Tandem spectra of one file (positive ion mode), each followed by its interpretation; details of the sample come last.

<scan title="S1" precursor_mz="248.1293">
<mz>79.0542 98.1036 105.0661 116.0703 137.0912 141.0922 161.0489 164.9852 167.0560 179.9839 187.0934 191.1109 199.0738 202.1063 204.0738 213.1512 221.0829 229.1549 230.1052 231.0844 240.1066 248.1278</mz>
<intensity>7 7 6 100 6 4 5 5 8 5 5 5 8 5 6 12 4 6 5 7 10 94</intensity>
<ann>"C6H7+" "" "" "C5H10NO2+" "" "" "" "" "" "" "" "" "" "" "" "" "" "" "" "" "" "C14H18NO3+ precursor"</ann>
</scan>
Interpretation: C14H18NO3+; most likely C14H17NO3 as [M+H]+. No structure assigned. Class: Carboxylic acids and derivatives. Elutes at 3.9 min.

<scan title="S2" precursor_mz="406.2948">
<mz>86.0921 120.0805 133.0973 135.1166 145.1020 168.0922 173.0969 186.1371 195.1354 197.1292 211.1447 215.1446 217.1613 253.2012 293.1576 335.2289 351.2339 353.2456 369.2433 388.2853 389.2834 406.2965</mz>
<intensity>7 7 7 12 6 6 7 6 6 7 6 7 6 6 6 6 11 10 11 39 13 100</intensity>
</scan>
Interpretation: The ion is C24H40NO4+. This scan alone may not settle the call. Elutes at 4.0 min.

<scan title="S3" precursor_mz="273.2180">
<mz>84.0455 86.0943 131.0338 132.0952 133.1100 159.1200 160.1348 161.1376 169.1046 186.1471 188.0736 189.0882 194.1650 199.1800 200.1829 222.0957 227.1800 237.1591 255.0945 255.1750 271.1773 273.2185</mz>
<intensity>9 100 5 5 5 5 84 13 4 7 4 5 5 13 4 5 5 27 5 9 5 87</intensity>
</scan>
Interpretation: The ion is C14H29N2O3+. This scan alone may not settle the call. Elutes at 3.6 min.

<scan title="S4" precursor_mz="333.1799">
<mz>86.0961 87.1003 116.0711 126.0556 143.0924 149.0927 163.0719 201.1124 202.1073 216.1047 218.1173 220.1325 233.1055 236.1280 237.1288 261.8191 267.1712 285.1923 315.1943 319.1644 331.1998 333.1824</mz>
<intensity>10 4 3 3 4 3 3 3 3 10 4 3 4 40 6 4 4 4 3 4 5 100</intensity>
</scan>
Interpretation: Low-mass fragments fit 143.0924 C5H11N4O+, 126.0556 C6H8NO2+, 116.0711 C5H10NO2+, 86.0961 C5H12N+. Possible markers: 86.0961 (leucine or isoleucine immonium). Elutes at 3.6 min.

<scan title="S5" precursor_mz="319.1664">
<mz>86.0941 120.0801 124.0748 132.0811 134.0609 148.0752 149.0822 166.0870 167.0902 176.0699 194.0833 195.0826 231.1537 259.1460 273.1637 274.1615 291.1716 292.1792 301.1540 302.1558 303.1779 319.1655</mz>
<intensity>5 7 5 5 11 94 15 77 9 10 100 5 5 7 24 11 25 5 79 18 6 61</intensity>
<ann>"" "C8H10N+" "C7H10NO+" "C9H10N+" "C8H8NO+" "C9H10NO+" "" "C9H12NO2+" "" "C10H10NO2+" "" "" "" "" "" "" "C16H23N2O3+ (loss of CO)" "" "C17H21N2O3+ (loss of H2O)" "" "" "C17H23N2O4+ precursor"</ann>
</scan>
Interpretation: C17H23N2O4+; most likely C17H22N2O4 as [M+H]+. No structure assigned. Elutes at 3.6 min.

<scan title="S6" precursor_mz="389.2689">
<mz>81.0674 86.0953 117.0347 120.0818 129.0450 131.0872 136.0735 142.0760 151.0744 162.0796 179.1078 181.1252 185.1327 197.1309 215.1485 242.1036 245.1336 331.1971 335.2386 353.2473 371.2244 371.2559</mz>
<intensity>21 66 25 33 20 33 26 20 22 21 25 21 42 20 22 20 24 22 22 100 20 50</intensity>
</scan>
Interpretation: Precursor loses H2O to 371.2559, 2 H2O to 353.2473. Low-mass fragments fit 129.0450 C8H5N2+. Elutes at 3.8 min.

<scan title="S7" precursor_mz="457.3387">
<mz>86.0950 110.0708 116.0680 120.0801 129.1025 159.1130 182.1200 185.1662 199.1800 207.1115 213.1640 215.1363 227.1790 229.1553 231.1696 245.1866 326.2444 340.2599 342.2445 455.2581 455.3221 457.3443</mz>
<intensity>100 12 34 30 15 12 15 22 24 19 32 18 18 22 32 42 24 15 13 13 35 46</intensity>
<ann>"" "C5H8N3+" "" "C8H10N+" "C6H13N2O+" "C7H15N2O2+" "" "" "C11H23N2O+" "" "C16H21+" "" "C17H23+" "C11H21N2O3+" "C11H23N2O3+" "C12H25N2O3+" "C17H32N3O3+" "C18H34N3O3+" "C22H32NO2+" "" "" ""</ann>
</scan>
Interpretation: C23H45N4O5+; most likely C23H44N4O5 as [M+H]+. No structure assigned. This scan alone may not settle the call. Elutes at 3.6 min.

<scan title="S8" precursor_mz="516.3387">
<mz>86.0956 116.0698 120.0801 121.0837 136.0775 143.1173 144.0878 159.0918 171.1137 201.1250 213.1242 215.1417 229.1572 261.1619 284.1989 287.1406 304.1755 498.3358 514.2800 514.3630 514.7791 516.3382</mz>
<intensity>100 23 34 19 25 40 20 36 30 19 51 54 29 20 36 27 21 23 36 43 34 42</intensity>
<ann>"C5H12N+" "C5H10NO2+" "C8H10N+" "" "" "C7H15N2O+" "" "C10H11N2+" "C8H15N2O2+" "C12H15N3+•" "C10H17N2O3+" "C13H17N3+•" "C14H19N3+•" "" "" "" "C14H26NO6+" "" "" "" "" "C24H46N5O7+ precursor"</ann>
</scan>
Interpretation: Best ion formula, uncertain: C24H46N5O7+. This scan alone may not settle the call. Elutes at 3.7 min.

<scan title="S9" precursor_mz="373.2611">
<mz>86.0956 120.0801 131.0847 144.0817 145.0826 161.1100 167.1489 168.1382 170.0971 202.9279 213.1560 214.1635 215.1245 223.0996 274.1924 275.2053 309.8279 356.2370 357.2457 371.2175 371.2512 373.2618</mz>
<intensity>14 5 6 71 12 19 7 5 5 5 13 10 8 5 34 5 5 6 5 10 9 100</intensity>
<ann>"C5H12N+" "C8H10N+" "C10H11+" "C10H10N+" "" "" "" "C10H18NO+" "C12H12N+" "" "" "" "" "" "C16H24N3O+ (loss of C5H9NO)" "" "" "" "" "" "" "C21H33N4O2+ precursor"</ann>
</scan>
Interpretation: C21H33N4O2+; most likely C21H32N4O2 as [M+H]+. No structure assigned. This scan alone may not settle the call. Elutes at 3.7 min.

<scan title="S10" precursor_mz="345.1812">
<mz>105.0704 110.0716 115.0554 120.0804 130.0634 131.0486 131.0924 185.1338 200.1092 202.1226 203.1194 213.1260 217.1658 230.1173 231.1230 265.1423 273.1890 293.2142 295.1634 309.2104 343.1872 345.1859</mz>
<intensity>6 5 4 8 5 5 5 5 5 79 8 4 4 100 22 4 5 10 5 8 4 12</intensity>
<ann>"C8H9+" "" "" "C8H10N+" "" "C9H7O+" "" "" "" "C13H16NO+" "" "" "" "C14H16NO2+" "" "C15H21O4+ (loss of C4H4N2)" "" "" "" "" "" ""</ann>
</scan>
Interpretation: C19H25N2O4+; most likely C19H24N2O4 as [M+H]+. No structure assigned. This scan alone may not settle the call. Elutes at 3.9 min.

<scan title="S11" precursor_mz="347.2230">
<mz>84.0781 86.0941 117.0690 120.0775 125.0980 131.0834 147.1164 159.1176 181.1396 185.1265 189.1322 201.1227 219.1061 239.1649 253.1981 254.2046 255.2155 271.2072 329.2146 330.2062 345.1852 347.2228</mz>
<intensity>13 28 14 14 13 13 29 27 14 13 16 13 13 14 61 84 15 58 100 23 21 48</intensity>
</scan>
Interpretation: The ion is C21H31O4+. Elutes at 3.7 min.

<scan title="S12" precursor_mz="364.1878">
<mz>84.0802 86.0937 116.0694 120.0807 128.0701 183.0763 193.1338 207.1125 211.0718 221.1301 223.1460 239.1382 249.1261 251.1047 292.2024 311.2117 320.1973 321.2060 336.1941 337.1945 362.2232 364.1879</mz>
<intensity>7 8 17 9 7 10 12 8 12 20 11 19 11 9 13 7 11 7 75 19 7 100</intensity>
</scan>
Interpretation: The ion is C18H26N3O5+. Elutes at 3.6 min.

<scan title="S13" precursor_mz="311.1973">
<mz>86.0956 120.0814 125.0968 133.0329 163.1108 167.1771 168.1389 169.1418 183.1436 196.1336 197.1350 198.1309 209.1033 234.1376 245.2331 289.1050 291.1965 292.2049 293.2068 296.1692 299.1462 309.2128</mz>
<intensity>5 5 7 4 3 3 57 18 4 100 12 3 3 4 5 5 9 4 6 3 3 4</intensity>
<ann>"C5H12N+" "C8H10N+" "C8H13O+" "" "" "" "C10H18NO+" "" "" "C11H18NO2+" "" "" "" "" "" "" "" "" "" "" "" ""</ann>
</scan>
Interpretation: C16H27N2O4+; most likely C16H26N2O4 as [M+H]+. No structure assigned. This scan alone may not settle the call. Elutes at 3.6 min.

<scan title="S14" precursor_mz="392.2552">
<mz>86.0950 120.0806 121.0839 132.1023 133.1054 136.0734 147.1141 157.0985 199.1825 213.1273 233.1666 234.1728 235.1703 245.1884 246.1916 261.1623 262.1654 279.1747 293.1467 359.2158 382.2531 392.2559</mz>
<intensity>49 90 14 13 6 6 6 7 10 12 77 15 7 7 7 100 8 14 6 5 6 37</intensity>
<ann>"" "C8H10N+" "" "C6H14NO2+" "" "" "" "" "" "C15H17O+" "" "" "" "" "" "C20H21+" "" "C20H23O+" "" "" "" "C21H34N3O4+ precursor"</ann>
</scan>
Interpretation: Tentatively Phe-Leu-Leu, CC(C)CC(NC(=O)C(CC(C)C)NC(=O)C(N)Cc1ccccc1)C(=O)O or a related isomer (C21H33N3O4, [M+H]+). Class: Polypeptides. Elutes at 3.5 min.
Possible structures for C21H33N3O4 [M+H]+ (probability): Phe-Leu-Leu, CC(C)CC(NC(=O)C(CC(C)C)NC(=O)C(N)Cc1ccccc1)C(=O)O (0.09) | Phe-Ile-Leu, CCC(C)C(NC(=O)C(N)Cc1ccccc1)C(=O)NC(CC(C)C)C(=O)O (0.03) | none of these (0.88)

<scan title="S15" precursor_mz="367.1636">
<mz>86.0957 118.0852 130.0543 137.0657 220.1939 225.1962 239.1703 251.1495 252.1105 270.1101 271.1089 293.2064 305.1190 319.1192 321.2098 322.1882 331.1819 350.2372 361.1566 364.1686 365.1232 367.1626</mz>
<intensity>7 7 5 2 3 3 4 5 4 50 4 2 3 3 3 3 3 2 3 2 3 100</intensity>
<ann>"C5H12N+" "" "" "" "" "" "" "" "" "C14H17NNaO3+ (loss of C5H7NO)" "" "" "" "" "" "" "" "" "" "" "" "C19H24N2NaO4+ precursor"</ann>
</scan>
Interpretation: Best ion formula, uncertain: C19H24N2NaO4+. Elutes at 3.9 min.

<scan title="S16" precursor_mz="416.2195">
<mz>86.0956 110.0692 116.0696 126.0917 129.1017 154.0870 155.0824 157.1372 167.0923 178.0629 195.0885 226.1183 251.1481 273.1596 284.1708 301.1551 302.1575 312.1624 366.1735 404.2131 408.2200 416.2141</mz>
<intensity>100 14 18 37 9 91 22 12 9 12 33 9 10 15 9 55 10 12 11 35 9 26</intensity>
<ann>"C5H12N+" "" "C5H10NO2+" "C7H12NO+" "C6H13N2O+" "C8H12NO2+" "C7H11N2O2+" "" "C6H15O5+" "C10H10O3+•" "C10H13NO3+•" "C10H16N3O3+" "" "C16H21N2O2+" "" "C17H21N2O3+" "" "" "" "" "" "C22H30N3O5+ precursor"</ann>
</scan>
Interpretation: C22H30N3O5+; most likely C22H29N3O5 as [M+H]+. No structure assigned. This scan alone may not settle the call. Elutes at 3.8 min.
Possible structures for C22H29N3O5 [M+H]+ (probability): CCC(=O)N1CCCC1C(=O)NC(Cc1ccccc1)C(=O)N1CCCC1C(=O)O (in silico) (0.10) | none of these (0.90)

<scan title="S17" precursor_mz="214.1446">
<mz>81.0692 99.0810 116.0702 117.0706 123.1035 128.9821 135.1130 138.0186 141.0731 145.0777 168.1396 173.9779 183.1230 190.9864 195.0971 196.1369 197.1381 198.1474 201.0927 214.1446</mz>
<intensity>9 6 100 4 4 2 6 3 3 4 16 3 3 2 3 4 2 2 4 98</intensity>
<ann>"C6H9+" "C6H11O+" "C5H10NO2+ (loss of C6H10O)" "" "" "" "" "" "" "" "" "" "" "" "" "" "" "" "" "C11H20NO3+ precursor"</ann>
</scan>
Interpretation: C11H20NO3+; most likely C11H19NO3 as [M+H]+. No structure assigned. Class: Carboxylic acids and derivatives. This scan alone may not settle the call. Elutes at 3.7 min.

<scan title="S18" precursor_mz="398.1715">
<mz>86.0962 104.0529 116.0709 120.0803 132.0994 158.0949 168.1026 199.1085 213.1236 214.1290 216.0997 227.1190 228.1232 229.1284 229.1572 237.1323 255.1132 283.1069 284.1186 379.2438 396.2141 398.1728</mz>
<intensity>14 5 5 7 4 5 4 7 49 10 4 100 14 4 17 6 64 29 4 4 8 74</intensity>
<ann>"C5H12N+" "" "C5H10NO2+" "C8H10N+" "" "" "" "C9H15N2O3+" "C10H17N2O3+" "" "" "C14H15N2O+" "" "" "C14H19N3+•" "" "C15H15N2O2+" "C16H15N2O3+" "C19H14N3+" "" "" "C21H24N3O5+ precursor"</ann>
</scan>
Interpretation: C21H24N3O5+; most likely C21H23N3O5 as [M+H]+. No structure assigned. Elutes at 3.6 min.
Possible structures for C21H23N3O5 [M+H]+ (probability): O=C(Cc1c[nH]c2ccccc12)C(=O)N1CCCC1C(=O)N1CCCC1C(=O)O (in silico) (0.21) | none of these (0.79)

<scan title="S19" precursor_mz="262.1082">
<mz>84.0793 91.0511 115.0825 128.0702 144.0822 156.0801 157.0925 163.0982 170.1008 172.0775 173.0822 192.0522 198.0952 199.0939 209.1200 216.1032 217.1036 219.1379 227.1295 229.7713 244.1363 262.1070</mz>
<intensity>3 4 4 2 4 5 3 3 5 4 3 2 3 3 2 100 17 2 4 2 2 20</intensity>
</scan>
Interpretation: The ion is C14H16NO4+. This scan alone may not settle the call. Elutes at 3.6 min.

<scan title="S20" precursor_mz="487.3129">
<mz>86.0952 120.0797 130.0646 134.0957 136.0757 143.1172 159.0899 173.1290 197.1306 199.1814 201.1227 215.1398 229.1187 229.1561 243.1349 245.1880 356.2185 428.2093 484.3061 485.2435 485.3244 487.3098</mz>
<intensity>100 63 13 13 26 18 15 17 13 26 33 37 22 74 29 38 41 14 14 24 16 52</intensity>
<ann>"" "" "C9H8N+" "C9H12N+" "C8H10NO+" "C7H15N2O+" "" "C8H17N2O2+" "" "C11H23N2O+" "C9H17N2O3+" "C10H19N2O3+" "C10H17N2O4+" "C14H19N3+•" "C11H19N2O4+" "C15H23N3+•" "C17H30N3O5+" "" "" "" "" "C23H43N4O7+ precursor"</ann>
</scan>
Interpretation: Best ion formula, uncertain: C23H43N4O7+. This scan alone may not settle the call. Elutes at 3.5 min.

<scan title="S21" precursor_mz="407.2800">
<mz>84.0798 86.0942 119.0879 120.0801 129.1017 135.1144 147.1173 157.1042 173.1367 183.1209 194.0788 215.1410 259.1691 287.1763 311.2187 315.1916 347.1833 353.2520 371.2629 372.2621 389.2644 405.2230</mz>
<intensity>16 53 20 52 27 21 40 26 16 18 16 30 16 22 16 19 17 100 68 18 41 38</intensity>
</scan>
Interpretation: Low-mass fragments fit 147.1173 C11H15+, 120.0801 C8H10N+. Possible markers: 120.0801 (phenylalanine immonium). Elutes at 3.8 min.

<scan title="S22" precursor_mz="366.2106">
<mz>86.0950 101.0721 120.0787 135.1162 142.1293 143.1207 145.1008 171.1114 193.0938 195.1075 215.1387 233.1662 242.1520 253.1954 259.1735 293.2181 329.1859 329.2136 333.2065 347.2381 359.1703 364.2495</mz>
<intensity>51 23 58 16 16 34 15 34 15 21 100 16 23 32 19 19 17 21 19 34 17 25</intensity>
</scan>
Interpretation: Low-mass fragments fit 145.1008 C11H13+, 135.1162 C10H15+. Elutes at 3.7 min.

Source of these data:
Species: Mus musculus
Acquired on: maXis
Sample: antibiotics: none; method: reverse phase C18, ESI positive, maXis Impact HD; genotype: Iga knockout; extract: ethanol-water (9:1); treatment: high-fat diet; health: obese no IgA; strain: C57Bl/6; time: 11 months; material: feces
Dataset: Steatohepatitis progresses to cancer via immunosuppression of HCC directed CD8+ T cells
